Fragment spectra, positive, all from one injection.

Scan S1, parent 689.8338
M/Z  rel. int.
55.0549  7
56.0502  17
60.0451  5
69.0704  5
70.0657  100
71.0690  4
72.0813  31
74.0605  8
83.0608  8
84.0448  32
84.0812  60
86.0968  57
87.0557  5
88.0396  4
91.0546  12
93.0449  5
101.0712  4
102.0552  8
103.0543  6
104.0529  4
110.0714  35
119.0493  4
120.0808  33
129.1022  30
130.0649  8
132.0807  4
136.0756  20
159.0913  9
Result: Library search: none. No confident formula. Small ions: 159.0913 C10H11N2+, 130.0649 C9H8N+, 120.0808 C8H10N+, 110.0714 C5H8N3+, 103.0543 C8H7+, 102.0552 C4H8NO2+, 91.0546 C7H7+, 86.0968 C5H12N+, 84.0812 C5H10N+, 84.0448 C4H6NO+, 83.0608 C4H7N2+, 74.0605 C3H8NO+, 72.0813 C4H10N+, 70.0657 C4H8N+, 69.0704 C5H9+, 60.0451 C2H6NO+, 56.0502 C3H6N+, 55.0549 C4H7+. Commonly read as 120.0808 (phenylalanine immonium), 110.0714 (histidine immonium), 86.0968 (leucine or isoleucine immonium), though other structures fit. It comes off at 152 s.

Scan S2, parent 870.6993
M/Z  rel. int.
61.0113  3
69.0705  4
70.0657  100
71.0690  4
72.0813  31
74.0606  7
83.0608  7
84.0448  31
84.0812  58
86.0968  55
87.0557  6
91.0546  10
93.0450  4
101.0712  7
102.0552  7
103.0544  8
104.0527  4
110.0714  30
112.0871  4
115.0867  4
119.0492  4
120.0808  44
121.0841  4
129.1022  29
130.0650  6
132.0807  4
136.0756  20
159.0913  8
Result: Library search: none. No confident formula. Small ions: 159.0913 C10H11N2+, 130.0650 C9H8N+, 120.0808 C8H10N+, 110.0714 C5H8N3+, 103.0544 C8H7+, 102.0552 C4H8NO2+, 101.0712 C4H9N2O+, 91.0546 C7H7+, 87.0557 C3H7N2O+, 86.0968 C5H12N+, 84.0812 C5H10N+, 84.0448 C4H6NO+, 83.0608 C4H7N2+, 74.0606 C3H8NO+, 72.0813 C4H10N+, 70.0657 C4H8N+. Commonly read as 120.0808 (phenylalanine immonium), 110.0714 (histidine immonium), 86.0968 (leucine or isoleucine immonium), though other structures fit. It comes off at 152 s.

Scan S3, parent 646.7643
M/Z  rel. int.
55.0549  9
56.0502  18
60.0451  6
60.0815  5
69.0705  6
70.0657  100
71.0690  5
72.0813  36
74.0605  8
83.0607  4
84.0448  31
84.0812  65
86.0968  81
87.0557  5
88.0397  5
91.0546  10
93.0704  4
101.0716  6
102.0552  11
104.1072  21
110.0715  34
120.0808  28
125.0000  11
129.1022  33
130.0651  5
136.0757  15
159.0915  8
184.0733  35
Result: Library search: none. No confident formula. Small ions: 159.0915 C10H11N2+, 120.0808 C8H10N+, 110.0715 C5H8N3+, 104.1072 C5H14NO+, 102.0552 C4H8NO2+, 101.0716 C4H9N2O+, 91.0546 C7H7+, 86.0968 C5H12N+, 84.0812 C5H10N+, 84.0448 C4H6NO+, 74.0605 C3H8NO+, 72.0813 C4H10N+, 70.0657 C4H8N+, 69.0705 C5H9+, 60.0815 C3H10N+, 60.0451 C2H6NO+, 56.0502 C3H6N+, 55.0549 C4H7+. Commonly read as 120.0808 (phenylalanine immonium), 110.0715 (histidine immonium), 104.1072 (choline), though other structures fit. It comes off at 152 s.

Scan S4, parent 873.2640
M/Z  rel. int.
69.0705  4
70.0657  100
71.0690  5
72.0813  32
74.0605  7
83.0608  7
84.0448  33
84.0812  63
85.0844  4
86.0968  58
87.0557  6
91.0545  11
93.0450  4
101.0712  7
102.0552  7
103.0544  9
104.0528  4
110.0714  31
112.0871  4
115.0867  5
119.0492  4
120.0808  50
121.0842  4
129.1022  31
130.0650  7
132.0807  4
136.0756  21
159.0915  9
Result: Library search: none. No confident formula. Small ions: 159.0915 C10H11N2+, 130.0650 C9H8N+, 120.0808 C8H10N+, 110.0714 C5H8N3+, 103.0544 C8H7+, 102.0552 C4H8NO2+, 101.0712 C4H9N2O+, 91.0545 C7H7+, 87.0557 C3H7N2O+, 86.0968 C5H12N+, 84.0812 C5H10N+, 84.0448 C4H6NO+, 83.0608 C4H7N2+, 74.0605 C3H8NO+, 72.0813 C4H10N+, 70.0657 C4H8N+. Commonly read as 120.0808 (phenylalanine immonium), 110.0714 (histidine immonium), 86.0968 (leucine or isoleucine immonium), though other structures fit. It comes off at 153 s.

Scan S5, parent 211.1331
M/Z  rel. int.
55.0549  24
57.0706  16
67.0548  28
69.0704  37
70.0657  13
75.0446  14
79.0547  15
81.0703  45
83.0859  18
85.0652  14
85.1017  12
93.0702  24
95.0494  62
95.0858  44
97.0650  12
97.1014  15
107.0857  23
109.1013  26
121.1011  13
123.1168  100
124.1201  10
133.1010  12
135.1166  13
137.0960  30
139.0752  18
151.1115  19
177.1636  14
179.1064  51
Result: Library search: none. No confident formula. Neutral losses: CH4O to 179.1064, C2H4O2 to 151.1115. Small ions: 135.1166 C10H15+, 133.1010 C10H13+, 123.1168 C9H15+, 121.1011 C9H13+, 109.1013 C8H13+, 107.0857 C8H11+, 97.1014 C7H13+, 97.0650 C6H9O+, 95.0858 C7H11+, 95.0494 C6H7O+, 93.0702 C7H9+, 85.1017 C6H13+, 85.0652 C5H9O+, 83.0859 C6H11+, 81.0703 C6H9+, 79.0547 C6H7+, 75.0446 C3H7O2+, 69.0704 C5H9+, 67.0548 C5H7+, 57.0706 C4H9+, 55.0549 C4H7+. It comes off at 157 s.

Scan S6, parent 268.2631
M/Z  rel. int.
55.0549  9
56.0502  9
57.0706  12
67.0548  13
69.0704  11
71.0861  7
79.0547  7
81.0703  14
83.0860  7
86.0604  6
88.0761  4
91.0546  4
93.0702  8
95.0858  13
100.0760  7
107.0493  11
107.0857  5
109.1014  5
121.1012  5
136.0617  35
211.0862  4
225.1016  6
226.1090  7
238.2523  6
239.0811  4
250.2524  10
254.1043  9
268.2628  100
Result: The ion is C17H34NO+. Estimated probability 0.96. It comes off at 167 s.
Assigned peaks: 268.2628 = precursor | 250.2524 = C17H32N+ | 238.2523 = C16H32N+ | 121.1012 = C9H13+ | 109.1014 = C8H13+ | 107.0857 = C8H11+ | 100.0760 = C5H10NO+ | 95.0858 = C7H11+ | 93.0702 = C7H9+ | 91.0546 = C7H7+ | 88.0761 = C4H10NO+ | 86.0604 = C4H8NO+ | 83.0860 = C6H11+ | 81.0703 = C6H9+ | 79.0547 = C6H7+ | 71.0861 = C5H11+ | 69.0704 = C5H9+ | 67.0548 = C5H7+ | 57.0706 = C4H9+ | 56.0502 = C3H6N+ | 55.0549 = C4H7+

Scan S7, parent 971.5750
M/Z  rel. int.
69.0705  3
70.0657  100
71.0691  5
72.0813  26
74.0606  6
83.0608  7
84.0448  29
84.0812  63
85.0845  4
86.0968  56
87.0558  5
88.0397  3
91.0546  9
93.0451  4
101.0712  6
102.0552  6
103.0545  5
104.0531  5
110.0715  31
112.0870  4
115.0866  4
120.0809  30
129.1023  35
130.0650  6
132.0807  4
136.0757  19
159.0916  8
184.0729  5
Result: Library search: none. No confident formula. Small ions: 159.0916 C10H11N2+, 130.0650 C9H8N+, 120.0809 C8H10N+, 110.0715 C5H8N3+, 103.0545 C8H7+, 102.0552 C4H8NO2+, 101.0712 C4H9N2O+, 91.0546 C7H7+, 87.0558 C3H7N2O+, 86.0968 C5H12N+, 84.0812 C5H10N+, 84.0448 C4H6NO+, 83.0608 C4H7N2+, 74.0606 C3H8NO+, 72.0813 C4H10N+, 70.0657 C4H8N+. Commonly read as 120.0809 (phenylalanine immonium), 110.0715 (histidine immonium), 84.0812 (lysine or pipecolate immonium), though other structures fit. It comes off at 345 s.

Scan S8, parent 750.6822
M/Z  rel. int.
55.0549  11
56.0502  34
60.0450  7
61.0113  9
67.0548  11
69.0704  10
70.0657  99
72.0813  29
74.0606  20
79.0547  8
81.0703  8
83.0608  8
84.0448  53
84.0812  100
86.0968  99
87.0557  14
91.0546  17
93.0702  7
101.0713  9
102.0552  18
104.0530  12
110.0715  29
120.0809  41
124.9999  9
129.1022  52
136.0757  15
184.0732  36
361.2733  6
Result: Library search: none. No confident formula. Small ions: 120.0809 C8H10N+, 110.0715 C5H8N3+, 102.0552 C4H8NO2+, 101.0713 C4H9N2O+, 93.0702 C7H9+, 91.0546 C7H7+, 87.0557 C3H7N2O+, 86.0968 C5H12N+, 84.0812 C5H10N+, 84.0448 C4H6NO+, 83.0608 C4H7N2+, 81.0703 C6H9+, 79.0547 C6H7+, 74.0606 C3H8NO+, 72.0813 C4H10N+, 70.0657 C4H8N+, 69.0704 C5H9+, 67.0548 C5H7+, 60.0450 C2H6NO+, 56.0502 C3H6N+, 55.0549 C4H7+. Commonly read as 120.0809 (phenylalanine immonium), 110.0715 (histidine immonium), 91.0546 (benzyl or tropylium), though other structures fit. It comes off at 347 s.

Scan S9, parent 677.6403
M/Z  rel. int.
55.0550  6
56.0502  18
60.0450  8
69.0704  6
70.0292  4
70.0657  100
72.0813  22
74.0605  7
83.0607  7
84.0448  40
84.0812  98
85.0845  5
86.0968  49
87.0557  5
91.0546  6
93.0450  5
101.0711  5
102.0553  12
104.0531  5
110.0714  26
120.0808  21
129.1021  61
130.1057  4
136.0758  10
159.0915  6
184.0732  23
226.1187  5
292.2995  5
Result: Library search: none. No confident formula. Small ions: 159.0915 C10H11N2+, 120.0808 C8H10N+, 110.0714 C5H8N3+, 102.0553 C4H8NO2+, 93.0450 C5H5N2+, 91.0546 C7H7+, 87.0557 C3H7N2O+, 86.0968 C5H12N+, 84.0812 C5H10N+, 84.0448 C4H6NO+, 83.0607 C4H7N2+, 74.0605 C3H8NO+, 72.0813 C4H10N+, 70.0657 C4H8N+, 69.0704 C5H9+, 60.0450 C2H6NO+, 56.0502 C3H6N+, 55.0550 C4H7+. Commonly read as 120.0808 (phenylalanine immonium), 110.0714 (histidine immonium), 84.0812 (lysine or pipecolate immonium), though other structures fit. It comes off at 350 s.

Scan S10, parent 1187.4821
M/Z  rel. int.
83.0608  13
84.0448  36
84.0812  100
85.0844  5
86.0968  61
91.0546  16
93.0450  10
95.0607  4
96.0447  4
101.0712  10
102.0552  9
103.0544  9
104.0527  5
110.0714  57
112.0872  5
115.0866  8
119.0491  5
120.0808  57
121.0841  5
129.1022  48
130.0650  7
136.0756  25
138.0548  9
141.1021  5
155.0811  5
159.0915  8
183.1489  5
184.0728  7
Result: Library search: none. No confident formula. Small ions: 159.0915 C10H11N2+, 130.0650 C9H8N+, 120.0808 C8H10N+, 115.0866 C5H11N2O+, 110.0714 C5H8N3+, 103.0544 C8H7+, 102.0552 C4H8NO2+, 101.0712 C4H9N2O+, 93.0450 C5H5N2+, 91.0546 C7H7+, 86.0968 C5H12N+, 84.0812 C5H10N+, 84.0448 C4H6NO+, 83.0608 C4H7N2+. Commonly read as 120.0808 (phenylalanine immonium), 110.0714 (histidine immonium), 91.0546 (benzyl or tropylium), though other structures fit. It comes off at 351 s.

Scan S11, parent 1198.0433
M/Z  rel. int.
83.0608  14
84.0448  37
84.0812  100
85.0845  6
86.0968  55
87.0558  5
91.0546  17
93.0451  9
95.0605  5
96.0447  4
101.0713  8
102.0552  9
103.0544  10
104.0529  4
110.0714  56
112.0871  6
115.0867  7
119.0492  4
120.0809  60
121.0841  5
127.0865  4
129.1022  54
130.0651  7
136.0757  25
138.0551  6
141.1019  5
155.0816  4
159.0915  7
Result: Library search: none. No confident formula. Small ions: 159.0915 C10H11N2+, 130.0651 C9H8N+, 120.0809 C8H10N+, 115.0867 C5H11N2O+, 112.0871 C5H10N3+, 110.0714 C5H8N3+, 103.0544 C8H7+, 102.0552 C4H8NO2+, 101.0713 C4H9N2O+, 93.0451 C5H5N2+, 91.0546 C7H7+, 87.0558 C3H7N2O+, 86.0968 C5H12N+, 84.0812 C5H10N+, 84.0448 C4H6NO+, 83.0608 C4H7N2+. Commonly read as 120.0809 (phenylalanine immonium), 110.0714 (histidine immonium), 91.0546 (benzyl or tropylium), though other structures fit. It comes off at 353 s.

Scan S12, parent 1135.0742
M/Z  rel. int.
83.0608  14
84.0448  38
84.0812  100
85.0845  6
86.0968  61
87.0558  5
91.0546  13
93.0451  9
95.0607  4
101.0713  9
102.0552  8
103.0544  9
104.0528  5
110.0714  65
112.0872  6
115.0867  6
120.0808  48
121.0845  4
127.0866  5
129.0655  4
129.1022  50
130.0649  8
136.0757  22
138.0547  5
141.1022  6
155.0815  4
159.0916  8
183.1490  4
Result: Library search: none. No confident formula. Small ions: 159.0916 C10H11N2+, 130.0649 C9H8N+, 120.0808 C8H10N+, 115.0867 C5H11N2O+, 112.0872 C5H10N3+, 110.0714 C5H8N3+, 103.0544 C8H7+, 102.0552 C4H8NO2+, 101.0713 C4H9N2O+, 93.0451 C5H5N2+, 91.0546 C7H7+, 87.0558 C3H7N2O+, 86.0968 C5H12N+, 84.0812 C5H10N+, 84.0448 C4H6NO+, 83.0608 C4H7N2+. Commonly read as 120.0808 (phenylalanine immonium), 110.0714 (histidine immonium), 84.0812 (lysine or pipecolate immonium), though other structures fit. It comes off at 355 s.

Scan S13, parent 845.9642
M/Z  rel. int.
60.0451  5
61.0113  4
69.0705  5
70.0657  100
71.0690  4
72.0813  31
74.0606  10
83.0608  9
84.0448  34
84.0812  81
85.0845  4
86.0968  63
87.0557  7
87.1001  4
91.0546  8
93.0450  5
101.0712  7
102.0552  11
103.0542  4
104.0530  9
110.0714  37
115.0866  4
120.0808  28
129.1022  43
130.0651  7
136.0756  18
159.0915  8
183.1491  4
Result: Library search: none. No confident formula. Small ions: 159.0915 C10H11N2+, 130.0651 C9H8N+, 120.0808 C8H10N+, 110.0714 C5H8N3+, 102.0552 C4H8NO2+, 101.0712 C4H9N2O+, 93.0450 C5H5N2+, 91.0546 C7H7+, 87.0557 C3H7N2O+, 86.0968 C5H12N+, 84.0812 C5H10N+, 84.0448 C4H6NO+, 83.0608 C4H7N2+, 74.0606 C3H8NO+, 72.0813 C4H10N+, 70.0657 C4H8N+, 69.0705 C5H9+, 60.0451 C2H6NO+. Commonly read as 120.0808 (phenylalanine immonium), 110.0714 (histidine immonium), 86.0968 (leucine or isoleucine immonium), though other structures fit. It comes off at 356 s.

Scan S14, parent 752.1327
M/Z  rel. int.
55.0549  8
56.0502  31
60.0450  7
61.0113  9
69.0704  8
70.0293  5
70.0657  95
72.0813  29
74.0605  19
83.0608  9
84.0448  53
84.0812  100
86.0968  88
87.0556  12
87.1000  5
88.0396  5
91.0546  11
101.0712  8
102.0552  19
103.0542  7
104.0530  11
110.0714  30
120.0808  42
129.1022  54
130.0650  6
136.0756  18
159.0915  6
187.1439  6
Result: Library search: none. No confident formula. Small ions: 159.0915 C10H11N2+, 130.0650 C9H8N+, 120.0808 C8H10N+, 110.0714 C5H8N3+, 103.0542 C8H7+, 102.0552 C4H8NO2+, 101.0712 C4H9N2O+, 91.0546 C7H7+, 88.0396 C3H6NO2+, 87.0556 C3H7N2O+, 86.0968 C5H12N+, 84.0812 C5H10N+, 84.0448 C4H6NO+, 83.0608 C4H7N2+, 74.0605 C3H8NO+, 72.0813 C4H10N+, 70.0657 C4H8N+, 70.0293 C3H4NO+, 69.0704 C5H9+, 60.0450 C2H6NO+, 56.0502 C3H6N+, 55.0549 C4H7+. Commonly read as 120.0808 (phenylalanine immonium), 110.0714 (histidine immonium), 86.0968 (leucine or isoleucine immonium), though other structures fit. It comes off at 356 s.

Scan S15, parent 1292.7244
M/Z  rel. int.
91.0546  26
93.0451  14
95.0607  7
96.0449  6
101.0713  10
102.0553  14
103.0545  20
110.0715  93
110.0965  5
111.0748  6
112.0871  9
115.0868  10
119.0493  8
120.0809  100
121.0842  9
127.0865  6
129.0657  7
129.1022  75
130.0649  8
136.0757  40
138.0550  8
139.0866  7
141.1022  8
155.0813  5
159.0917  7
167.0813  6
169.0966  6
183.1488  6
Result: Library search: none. No confident formula. Small ions: 159.0917 C10H11N2+, 130.0649 C9H8N+, 129.0657 C5H9N2O2+, 120.0809 C8H10N+, 115.0868 C5H11N2O+, 112.0871 C5H10N3+, 110.0965 C7H12N+, 110.0715 C5H8N3+, 103.0545 C8H7+, 102.0553 C4H8NO2+, 101.0713 C4H9N2O+, 96.0449 C5H6NO+, 95.0607 C5H7N2+, 93.0451 C5H5N2+, 91.0546 C7H7+. Commonly read as 120.0809 (phenylalanine immonium), 110.0715 (histidine immonium), 91.0546 (benzyl or tropylium), though other structures fit. It comes off at 356 s.

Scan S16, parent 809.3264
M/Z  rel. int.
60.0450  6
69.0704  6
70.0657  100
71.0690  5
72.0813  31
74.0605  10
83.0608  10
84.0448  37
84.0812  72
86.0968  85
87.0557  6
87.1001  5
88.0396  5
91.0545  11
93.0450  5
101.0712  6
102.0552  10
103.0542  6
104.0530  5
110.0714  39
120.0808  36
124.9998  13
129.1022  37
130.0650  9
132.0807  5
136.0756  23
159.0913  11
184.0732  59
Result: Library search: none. No confident formula. Small ions: 159.0913 C10H11N2+, 132.0807 C9H10N+, 130.0650 C9H8N+, 120.0808 C8H10N+, 110.0714 C5H8N3+, 103.0542 C8H7+, 102.0552 C4H8NO2+, 101.0712 C4H9N2O+, 91.0545 C7H7+, 87.0557 C3H7N2O+, 86.0968 C5H12N+, 84.0812 C5H10N+, 84.0448 C4H6NO+, 83.0608 C4H7N2+, 74.0605 C3H8NO+, 72.0813 C4H10N+, 70.0657 C4H8N+, 69.0704 C5H9+, 60.0450 C2H6NO+. Commonly read as 120.0808 (phenylalanine immonium), 110.0714 (histidine immonium), 84.0812 (lysine or pipecolate immonium), though other structures fit. It comes off at 357 s.

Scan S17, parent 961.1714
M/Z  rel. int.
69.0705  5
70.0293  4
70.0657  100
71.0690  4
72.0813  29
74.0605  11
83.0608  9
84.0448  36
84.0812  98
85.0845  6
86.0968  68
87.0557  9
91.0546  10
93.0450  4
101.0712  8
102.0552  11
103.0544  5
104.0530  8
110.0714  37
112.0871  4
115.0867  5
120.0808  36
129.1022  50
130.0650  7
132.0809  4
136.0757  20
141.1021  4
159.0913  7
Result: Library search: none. No confident formula. Small ions: 159.0913 C10H11N2+, 130.0650 C9H8N+, 120.0808 C8H10N+, 115.0867 C5H11N2O+, 110.0714 C5H8N3+, 102.0552 C4H8NO2+, 101.0712 C4H9N2O+, 91.0546 C7H7+, 87.0557 C3H7N2O+, 86.0968 C5H12N+, 84.0812 C5H10N+, 84.0448 C4H6NO+, 83.0608 C4H7N2+, 74.0605 C3H8NO+, 72.0813 C4H10N+, 70.0657 C4H8N+, 69.0705 C5H9+. Commonly read as 120.0808 (phenylalanine immonium), 110.0714 (histidine immonium), 86.0968 (leucine or isoleucine immonium), though other structures fit. It comes off at 358 s.

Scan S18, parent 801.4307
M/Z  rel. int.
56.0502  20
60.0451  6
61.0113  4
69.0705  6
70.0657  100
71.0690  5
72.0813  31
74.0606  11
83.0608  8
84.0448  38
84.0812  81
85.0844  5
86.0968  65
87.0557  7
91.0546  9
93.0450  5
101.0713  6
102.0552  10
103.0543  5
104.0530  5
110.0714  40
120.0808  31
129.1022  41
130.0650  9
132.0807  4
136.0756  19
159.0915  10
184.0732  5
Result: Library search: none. No confident formula. Small ions: 159.0915 C10H11N2+, 130.0650 C9H8N+, 120.0808 C8H10N+, 110.0714 C5H8N3+, 102.0552 C4H8NO2+, 101.0713 C4H9N2O+, 93.0450 C5H5N2+, 91.0546 C7H7+, 87.0557 C3H7N2O+, 86.0968 C5H12N+, 84.0812 C5H10N+, 84.0448 C4H6NO+, 83.0608 C4H7N2+, 74.0606 C3H8NO+, 72.0813 C4H10N+, 70.0657 C4H8N+, 69.0705 C5H9+, 60.0451 C2H6NO+, 56.0502 C3H6N+. Commonly read as 120.0808 (phenylalanine immonium), 110.0714 (histidine immonium), 84.0812 (lysine or pipecolate immonium), though other structures fit. It comes off at 359 s.

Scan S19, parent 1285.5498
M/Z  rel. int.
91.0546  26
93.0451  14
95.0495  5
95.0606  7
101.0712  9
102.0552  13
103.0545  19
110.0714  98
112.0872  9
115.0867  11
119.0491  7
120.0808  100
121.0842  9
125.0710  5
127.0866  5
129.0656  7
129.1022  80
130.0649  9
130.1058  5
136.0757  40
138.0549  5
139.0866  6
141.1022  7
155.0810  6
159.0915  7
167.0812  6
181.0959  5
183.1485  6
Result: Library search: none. No confident formula. Small ions: 159.0915 C10H11N2+, 130.0649 C9H8N+, 129.0656 C5H9N2O2+, 120.0808 C8H10N+, 115.0867 C5H11N2O+, 112.0872 C5H10N3+, 110.0714 C5H8N3+, 103.0545 C8H7+, 102.0552 C4H8NO2+, 101.0712 C4H9N2O+, 95.0606 C5H7N2+, 95.0495 C6H7O+, 93.0451 C5H5N2+, 91.0546 C7H7+. Commonly read as 120.0808 (phenylalanine immonium), 110.0714 (histidine immonium), 91.0546 (benzyl or tropylium), though other structures fit. It comes off at 359 s.

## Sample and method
Sample origin: Mus musculus
Mass spectrometer: Q Exactive Plus
Study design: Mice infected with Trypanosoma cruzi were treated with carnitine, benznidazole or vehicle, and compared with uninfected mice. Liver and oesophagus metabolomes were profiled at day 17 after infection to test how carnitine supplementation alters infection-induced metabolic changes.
Run details: treatment: infected, carnitine; material: liver; health: acute Chagas disease; strain: C3H/HeJ; method: C8 column, positive mode, Q Exactive Plus; time: 17 days after infection
Title: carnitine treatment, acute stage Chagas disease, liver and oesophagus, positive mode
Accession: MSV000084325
